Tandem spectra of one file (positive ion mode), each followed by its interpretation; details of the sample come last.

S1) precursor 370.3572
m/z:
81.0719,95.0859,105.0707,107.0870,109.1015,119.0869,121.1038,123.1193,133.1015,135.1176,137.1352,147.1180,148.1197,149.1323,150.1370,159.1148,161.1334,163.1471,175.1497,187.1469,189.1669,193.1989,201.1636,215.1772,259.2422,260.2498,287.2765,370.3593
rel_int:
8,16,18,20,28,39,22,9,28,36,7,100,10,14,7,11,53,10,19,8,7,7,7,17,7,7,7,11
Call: Ion C27H45+, likely [M+H-2H2O]+ of C27H48O2; structure open. Class: Steroids and steroid derivatives. What was isolated is the M+1 isotope of that ion. Confidence 0.70. Retention 629 s.

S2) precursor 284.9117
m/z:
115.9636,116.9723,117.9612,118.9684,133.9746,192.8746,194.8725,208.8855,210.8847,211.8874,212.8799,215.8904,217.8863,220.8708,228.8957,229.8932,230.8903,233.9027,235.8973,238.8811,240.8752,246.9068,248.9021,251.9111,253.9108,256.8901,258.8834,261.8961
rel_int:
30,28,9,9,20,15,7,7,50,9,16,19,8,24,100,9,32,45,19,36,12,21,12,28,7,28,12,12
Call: Likely inorganic or metal-containing ion. Confidence 0.80. Retention 636 s.

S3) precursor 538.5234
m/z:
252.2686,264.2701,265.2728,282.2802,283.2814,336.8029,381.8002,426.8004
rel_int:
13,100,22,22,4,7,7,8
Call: Probably Cer 34:1;O2, C34H67NO3, as [M+H]+. A better scan would help confirm this. Confidence 0.72. Retention 649 s.
Peaks:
- 252.2686 C17H34N+
- 264.2701 C18H34N+
- 282.2802 C18H36NO+

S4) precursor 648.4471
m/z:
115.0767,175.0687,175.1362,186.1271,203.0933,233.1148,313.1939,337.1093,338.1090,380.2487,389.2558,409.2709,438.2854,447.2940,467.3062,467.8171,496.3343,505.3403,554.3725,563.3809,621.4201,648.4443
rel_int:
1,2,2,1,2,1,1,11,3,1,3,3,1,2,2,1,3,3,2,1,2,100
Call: Tentative formulas, best first: C37H62NO8+, score 0.29. Retention 651 s.

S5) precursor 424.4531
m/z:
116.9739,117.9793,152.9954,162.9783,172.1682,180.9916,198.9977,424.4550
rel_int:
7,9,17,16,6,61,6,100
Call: Ion formula probably C28H58NO+. A better scan would help confirm this. Retention 653 s.

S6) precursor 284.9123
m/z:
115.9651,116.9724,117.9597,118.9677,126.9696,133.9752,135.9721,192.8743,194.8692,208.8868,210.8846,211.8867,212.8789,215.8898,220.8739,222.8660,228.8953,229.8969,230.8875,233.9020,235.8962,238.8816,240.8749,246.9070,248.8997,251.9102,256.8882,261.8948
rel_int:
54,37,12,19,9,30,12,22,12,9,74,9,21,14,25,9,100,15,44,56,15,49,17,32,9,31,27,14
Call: Likely inorganic or metal-containing ion. Confidence 0.80. Retention 668 s.

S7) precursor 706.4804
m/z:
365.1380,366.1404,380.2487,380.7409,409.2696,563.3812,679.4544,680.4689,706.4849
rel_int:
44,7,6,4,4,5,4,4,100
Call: Tentative formulas, best first: C40H69NO7P+, score 0.20. Retention 698 s.

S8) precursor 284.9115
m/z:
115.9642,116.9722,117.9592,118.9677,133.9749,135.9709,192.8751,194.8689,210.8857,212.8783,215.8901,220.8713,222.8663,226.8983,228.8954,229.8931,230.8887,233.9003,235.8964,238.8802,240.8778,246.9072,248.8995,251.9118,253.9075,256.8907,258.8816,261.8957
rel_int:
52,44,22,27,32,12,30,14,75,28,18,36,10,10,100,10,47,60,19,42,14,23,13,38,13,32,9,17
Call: Likely inorganic or metal-containing ion. Confidence 0.80. Retention 699 s.

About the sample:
Source: Homo sapiens
Instrument: maXis
Preparation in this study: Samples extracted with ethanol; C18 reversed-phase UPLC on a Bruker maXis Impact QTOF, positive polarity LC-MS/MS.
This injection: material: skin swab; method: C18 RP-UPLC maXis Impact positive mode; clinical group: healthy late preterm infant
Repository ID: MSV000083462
